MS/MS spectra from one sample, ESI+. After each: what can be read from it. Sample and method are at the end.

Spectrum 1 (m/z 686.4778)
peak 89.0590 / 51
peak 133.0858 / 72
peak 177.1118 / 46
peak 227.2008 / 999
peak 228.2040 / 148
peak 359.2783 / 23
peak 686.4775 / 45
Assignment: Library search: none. Formula candidates: C44H64NO5+ (score 0.58, explains 72%). Fragments with one fitting formula: 133.0858 C6H13O3+. Elutes at 6.2 min.

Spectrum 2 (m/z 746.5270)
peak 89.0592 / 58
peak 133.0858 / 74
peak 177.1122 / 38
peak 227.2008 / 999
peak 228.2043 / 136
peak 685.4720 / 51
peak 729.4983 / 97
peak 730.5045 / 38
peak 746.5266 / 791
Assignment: [M+NH4]+ of C36H72O14; probably CCCCCCCCCCCC(=O)OCCOCCOCCOCCOCCOCCOCCOCCOCCOCCOCCOCCO or a near isomer. Elutes at 6.2 min.
Structure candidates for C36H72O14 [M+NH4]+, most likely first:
- CCCCCCCCCCCC(=O)OCCOCCOCCOCCOCCOCCOCCOCCOCCOCCOCCOCCO (0.72)
- something else (0.28)
Peak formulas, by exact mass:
- 89.0592: C4H9O2+
- 133.0858: C6H13O3+
- 227.2008: C14H27O2+
- 685.4720: C34H69O13+
- 729.4983: C36H73O14+
- 746.5266: precursor

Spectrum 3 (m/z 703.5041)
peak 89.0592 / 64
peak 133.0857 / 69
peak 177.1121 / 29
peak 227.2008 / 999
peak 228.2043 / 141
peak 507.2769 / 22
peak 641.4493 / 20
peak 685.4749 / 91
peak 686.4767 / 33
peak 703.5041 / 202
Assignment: Ion C34H72NO13+, likely [M+NH4]+ of C34H68O13; structure open. The selected precursor is its M+1 isotope peak. Elutes at 6.2 min.

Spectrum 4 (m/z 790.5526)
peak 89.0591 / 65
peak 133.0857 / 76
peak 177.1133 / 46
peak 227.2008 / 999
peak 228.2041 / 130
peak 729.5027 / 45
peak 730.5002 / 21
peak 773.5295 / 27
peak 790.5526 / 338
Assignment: [M+NH4]+ of C38H76O15; probably CCCCCCCCCCCC(=O)OCCOCCOCCOCCOCCOCCOCCOCCOCCOCCOCCOCCOCCO or a near isomer. Elutes at 6.2 min.
Structure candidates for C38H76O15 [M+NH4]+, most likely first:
- CCCCCCCCCCCC(=O)OCCOCCOCCOCCOCCOCCOCCOCCOCCOCCOCCOCCOCCO (0.73)
- something else (0.27)
Peak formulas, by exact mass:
- 89.0591: C4H9O2+
- 133.0857: C6H13O3+
- 227.2008: C14H27O2+
- 790.5526: precursor

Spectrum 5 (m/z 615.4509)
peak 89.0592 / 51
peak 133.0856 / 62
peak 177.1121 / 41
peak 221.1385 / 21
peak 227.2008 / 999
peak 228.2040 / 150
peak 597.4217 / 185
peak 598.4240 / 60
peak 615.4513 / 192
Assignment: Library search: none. Formula candidates: C32H63N4O5S+ (score 0.09, explains 65%). Fragments with one fitting formula: 133.0856 C6H13O3+, 89.0592 C4H9O2+. Elutes at 6.2 min.

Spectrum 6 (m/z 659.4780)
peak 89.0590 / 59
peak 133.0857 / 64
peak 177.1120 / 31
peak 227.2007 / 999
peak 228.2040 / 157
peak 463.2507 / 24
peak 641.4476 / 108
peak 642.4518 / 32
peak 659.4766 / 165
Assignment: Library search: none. Formula candidates: C34H67N4O6S+ (score 0.44, explains 56%). Fragments with one fitting formula: 133.0857 C6H13O3+. Elutes at 6.2 min.

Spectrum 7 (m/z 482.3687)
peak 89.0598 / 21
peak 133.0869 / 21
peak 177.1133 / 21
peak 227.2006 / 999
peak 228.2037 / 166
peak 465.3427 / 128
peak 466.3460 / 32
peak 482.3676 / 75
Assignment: [M+NH4]+ of C24H48O8; probably CCCCCCCCCCCC(=O)OCCOCCOCCOCCOCCOCCO or a near isomer. Likely class: Fatty Acyls. Elutes at 6.3 min.
Structure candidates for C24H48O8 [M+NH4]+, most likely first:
- CCCCCCCCCCCC(=O)OCCOCCOCCOCCOCCOCCO (0.77)
- something else (0.23)
Peak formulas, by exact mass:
- 227.2006: C14H27O2+
- 465.3427: C24H49O8+
- 482.3676: precursor

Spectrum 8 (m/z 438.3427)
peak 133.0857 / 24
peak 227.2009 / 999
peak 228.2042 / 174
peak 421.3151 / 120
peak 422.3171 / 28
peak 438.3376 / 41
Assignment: [M+NH4]+ of C22H44O7; probably CCCCCCCCCCCC(=O)OCCOCCOCCOCCOCCO or a near isomer. Elutes at 6.3 min.
Structure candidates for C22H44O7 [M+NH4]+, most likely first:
- CCCCCCCCCCCC(=O)OCCOCCOCCOCCOCCO (0.75)
- something else (0.25)
Peak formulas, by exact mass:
- 227.2009: C14H27O2+
- 421.3151: C22H45O7+
- 438.3376: precursor

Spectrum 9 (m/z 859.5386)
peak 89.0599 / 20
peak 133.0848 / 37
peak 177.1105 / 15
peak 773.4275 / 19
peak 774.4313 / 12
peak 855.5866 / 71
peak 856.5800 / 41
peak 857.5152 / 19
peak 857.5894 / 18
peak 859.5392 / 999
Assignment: Tentative composition C43H80NaO15+. A better scan would help confirm this. Elutes at 6.3 min.

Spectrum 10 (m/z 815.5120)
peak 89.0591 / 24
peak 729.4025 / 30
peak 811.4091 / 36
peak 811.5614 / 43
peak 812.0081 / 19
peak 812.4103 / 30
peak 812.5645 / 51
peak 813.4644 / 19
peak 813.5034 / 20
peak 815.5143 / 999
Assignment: Tentative composition C41H76NaO14+. Another ion of the same compound would help confirm this. Elutes at 6.3 min.

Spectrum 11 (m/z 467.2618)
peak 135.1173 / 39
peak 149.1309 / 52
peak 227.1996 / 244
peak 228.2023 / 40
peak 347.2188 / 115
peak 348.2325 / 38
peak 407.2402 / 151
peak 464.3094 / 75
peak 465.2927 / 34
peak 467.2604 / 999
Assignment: Tentative composition C23H40NaO8+. Elutes at 6.3 min.
Peak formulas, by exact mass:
- 135.1173: C10H15+
- 227.1996: C14H27O2+
- 347.2188: C19H32NaO4+
- 407.2402: C21H36NaO6+
- 467.2604: precursor

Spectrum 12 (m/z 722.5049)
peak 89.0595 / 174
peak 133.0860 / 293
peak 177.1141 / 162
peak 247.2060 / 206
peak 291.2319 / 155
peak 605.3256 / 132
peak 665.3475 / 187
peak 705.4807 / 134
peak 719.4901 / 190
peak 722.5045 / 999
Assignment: Ion formula C37H72NO12+; adduct and structure open. Elutes at 6.3 min.

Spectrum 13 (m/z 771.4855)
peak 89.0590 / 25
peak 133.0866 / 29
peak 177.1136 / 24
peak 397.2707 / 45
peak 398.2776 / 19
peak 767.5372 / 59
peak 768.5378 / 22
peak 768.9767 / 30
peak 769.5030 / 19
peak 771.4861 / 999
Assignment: Tentative composition C39H72NaO13+. A better scan would help confirm this. Elutes at 6.3 min.

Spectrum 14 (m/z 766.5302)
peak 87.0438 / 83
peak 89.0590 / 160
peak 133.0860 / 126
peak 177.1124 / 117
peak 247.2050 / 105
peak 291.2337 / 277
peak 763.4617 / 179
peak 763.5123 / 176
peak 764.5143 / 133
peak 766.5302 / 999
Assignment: Tentative composition C39H76NO13+. Elutes at 6.3 min.

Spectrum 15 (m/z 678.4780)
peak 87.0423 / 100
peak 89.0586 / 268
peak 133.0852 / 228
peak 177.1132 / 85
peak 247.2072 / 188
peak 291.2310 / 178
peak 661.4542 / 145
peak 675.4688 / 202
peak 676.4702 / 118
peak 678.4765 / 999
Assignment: Ion formula C35H68NO11+; adduct and structure open. A better scan would help confirm this. Elutes at 6.4 min.

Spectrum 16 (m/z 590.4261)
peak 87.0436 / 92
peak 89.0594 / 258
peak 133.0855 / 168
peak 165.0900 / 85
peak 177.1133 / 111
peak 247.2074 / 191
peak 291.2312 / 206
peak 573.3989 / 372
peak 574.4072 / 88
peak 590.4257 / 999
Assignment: Tentatively CCCCCCCCCc1ccc(OCCOCCOCCOCCOCCOCCOCCOCCO)cc1 or a related isomer (C31H56O9, [M+NH4]+). Elutes at 6.4 min.
Structure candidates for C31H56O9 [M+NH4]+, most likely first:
- CCCCCCC(C)(C)c1ccc(OCCOCCOCCOCCOCCOCCOCCOCCO)cc1 (0.19)
- CCCCCCCCCc1ccc(OCCOCCOCCOCCOCCOCCOCCOCCO)cc1 (0.18)
- something else (0.63)
Peak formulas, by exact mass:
- 87.0436: C4H7O2+
- 165.0900: C10H13O2+
- 291.2312: C19H31O2+
- 573.3989: C31H57O9+
- 590.4257: precursor

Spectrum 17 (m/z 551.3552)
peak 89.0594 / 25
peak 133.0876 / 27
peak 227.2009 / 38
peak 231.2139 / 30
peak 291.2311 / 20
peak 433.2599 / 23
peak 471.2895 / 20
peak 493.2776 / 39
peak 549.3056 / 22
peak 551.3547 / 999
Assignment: Ion formula C29H52NaO8+; adduct and structure open. Another ion of the same compound would help confirm this. Elutes at 6.4 min.

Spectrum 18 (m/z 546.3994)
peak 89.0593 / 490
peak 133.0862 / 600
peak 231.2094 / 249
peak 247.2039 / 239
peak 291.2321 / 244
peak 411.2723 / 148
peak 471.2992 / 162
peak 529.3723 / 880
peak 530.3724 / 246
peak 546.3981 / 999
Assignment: Tentatively CCCCCCCCCc1ccc(OCCOCCOCCOCCOCCOCCOCCO)cc1 or a related isomer (C29H52O8, [M+NH4]+). Elutes at 6.4 min.
Structure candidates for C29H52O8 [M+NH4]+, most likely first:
- CCCCCCC(C)(C)c1ccc(OCCOCCOCCOCCOCCOCCOCCO)cc1 (0.21)
- CCCCCCCCCc1ccc(OCCOCCOCCOCCOCCOCCOCCO)cc1 (0.12)
- something else (0.67)
Peak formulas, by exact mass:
- 231.2094: C17H27+
- 291.2321: C19H31O2+
- 529.3723: C29H53O8+
- 546.3981: precursor

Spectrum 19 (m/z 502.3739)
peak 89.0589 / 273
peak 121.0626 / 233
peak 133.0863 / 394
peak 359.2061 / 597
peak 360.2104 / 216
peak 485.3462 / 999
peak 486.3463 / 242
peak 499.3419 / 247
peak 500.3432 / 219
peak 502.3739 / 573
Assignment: Ion C27H52NO7+, likely [M+NH4]+ of C27H48O7; structure open. Elutes at 6.4 min.
Structure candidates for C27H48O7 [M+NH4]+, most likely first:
- CCCCCCC(C)(C)c1ccc(OCCOCCOCCOCCOCCOCCO)cc1 (0.50)
- something else (0.50)
Peak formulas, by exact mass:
- 359.2061: C18H31O7+
- 485.3462: C27H49O7+
- 502.3739: precursor

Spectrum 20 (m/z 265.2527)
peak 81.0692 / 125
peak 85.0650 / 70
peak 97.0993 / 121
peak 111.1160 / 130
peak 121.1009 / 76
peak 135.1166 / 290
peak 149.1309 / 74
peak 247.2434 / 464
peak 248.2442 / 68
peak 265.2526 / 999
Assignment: Ion formula C18H33O+; adduct and structure open. Elutes at 6.4 min.

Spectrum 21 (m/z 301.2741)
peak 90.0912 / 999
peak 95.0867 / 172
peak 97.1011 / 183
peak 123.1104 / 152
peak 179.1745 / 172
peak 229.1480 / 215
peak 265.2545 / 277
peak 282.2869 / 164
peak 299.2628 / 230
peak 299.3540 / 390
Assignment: Tentative composition C18H37O3+. A better scan would help confirm this. Elutes at 6.5 min.

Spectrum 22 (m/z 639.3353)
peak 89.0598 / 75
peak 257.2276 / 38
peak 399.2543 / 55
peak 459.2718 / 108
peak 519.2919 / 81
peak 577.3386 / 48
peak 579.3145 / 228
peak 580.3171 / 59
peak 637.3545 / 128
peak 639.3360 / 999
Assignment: Tentative composition C31H52NaO12+. A better scan would help confirm this. Elutes at 6.5 min.
Peak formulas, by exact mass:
- 89.0598: C4H9O2+
- 459.2718: C25H40NaO6+
- 519.2919: C27H44NaO8+
- 639.3360: precursor

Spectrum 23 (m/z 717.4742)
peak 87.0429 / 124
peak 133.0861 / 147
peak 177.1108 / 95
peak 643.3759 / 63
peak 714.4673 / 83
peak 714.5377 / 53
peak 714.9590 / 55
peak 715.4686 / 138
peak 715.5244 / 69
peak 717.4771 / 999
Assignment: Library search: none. No confident formula. Fragments with one fitting formula: 133.0861 C6H13O3+. Commonly read as 133.0861 (polyethylene glycol unit), though other structures fit. Elutes at 6.5 min.

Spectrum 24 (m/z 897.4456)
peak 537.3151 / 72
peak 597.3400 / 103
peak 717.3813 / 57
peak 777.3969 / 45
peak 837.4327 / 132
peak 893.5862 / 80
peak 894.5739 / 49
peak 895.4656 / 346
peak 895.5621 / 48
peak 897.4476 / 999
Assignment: Tentative composition C43H70NaO18+. A better scan would help confirm this. Elutes at 6.5 min.

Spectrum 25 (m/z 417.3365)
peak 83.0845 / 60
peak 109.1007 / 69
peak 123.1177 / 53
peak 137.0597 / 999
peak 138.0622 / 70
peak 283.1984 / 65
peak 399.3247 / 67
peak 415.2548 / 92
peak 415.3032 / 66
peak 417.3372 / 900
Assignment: Ion C27H45O3+, likely [M+H]+ of C27H44O3; structure open. Elutes at 6.5 min.
Peak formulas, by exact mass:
- 83.0845: C6H11+
- 109.1007: C8H13+
- 137.0597: C8H9O2+
- 399.3247: C27H43O2+
- 417.3372: precursor

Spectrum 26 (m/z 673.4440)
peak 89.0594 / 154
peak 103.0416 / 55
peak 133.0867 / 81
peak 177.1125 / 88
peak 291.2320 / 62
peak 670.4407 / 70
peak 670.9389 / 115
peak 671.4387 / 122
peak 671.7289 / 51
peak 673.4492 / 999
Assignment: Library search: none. No confident formula. Fragments with one fitting formula: 89.0594 C4H9O2+. Commonly read as 89.0594 (polyethylene glycol unit), though other structures fit. Elutes at 6.5 min.

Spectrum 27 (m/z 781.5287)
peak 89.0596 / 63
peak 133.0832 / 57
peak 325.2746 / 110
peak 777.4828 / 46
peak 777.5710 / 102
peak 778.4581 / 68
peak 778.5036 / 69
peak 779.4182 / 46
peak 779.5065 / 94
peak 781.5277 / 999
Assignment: Tentative composition C38H78NaO14+. Another ion of the same compound would help confirm this. Elutes at 6.5 min.

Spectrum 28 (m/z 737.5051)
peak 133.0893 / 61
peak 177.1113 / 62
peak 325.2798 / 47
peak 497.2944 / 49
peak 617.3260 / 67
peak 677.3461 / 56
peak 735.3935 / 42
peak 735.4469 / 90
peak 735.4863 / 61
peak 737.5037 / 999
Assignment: Tentative composition C36H74NaO13+. Another ion of the same compound would help confirm this. Elutes at 6.5 min.

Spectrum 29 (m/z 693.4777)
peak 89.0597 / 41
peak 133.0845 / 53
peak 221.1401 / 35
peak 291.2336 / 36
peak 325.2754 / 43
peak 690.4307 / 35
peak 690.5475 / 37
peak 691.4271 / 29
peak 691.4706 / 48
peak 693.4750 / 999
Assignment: Tentative composition C36H69O12+. A better scan would help confirm this. Elutes at 6.5 min.

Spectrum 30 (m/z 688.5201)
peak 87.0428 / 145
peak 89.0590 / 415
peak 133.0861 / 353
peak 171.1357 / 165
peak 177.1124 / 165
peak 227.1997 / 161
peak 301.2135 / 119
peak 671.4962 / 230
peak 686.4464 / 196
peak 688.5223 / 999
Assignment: Tentative composition C34H74NO12+. Elutes at 6.5 min.

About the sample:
Sample origin: Homo sapiens
Acquired on: maXis
Study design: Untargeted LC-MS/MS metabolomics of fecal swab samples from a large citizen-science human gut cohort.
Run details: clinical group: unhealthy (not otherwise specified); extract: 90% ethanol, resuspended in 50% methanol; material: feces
Project: AmericanGut3K dataset
Accession: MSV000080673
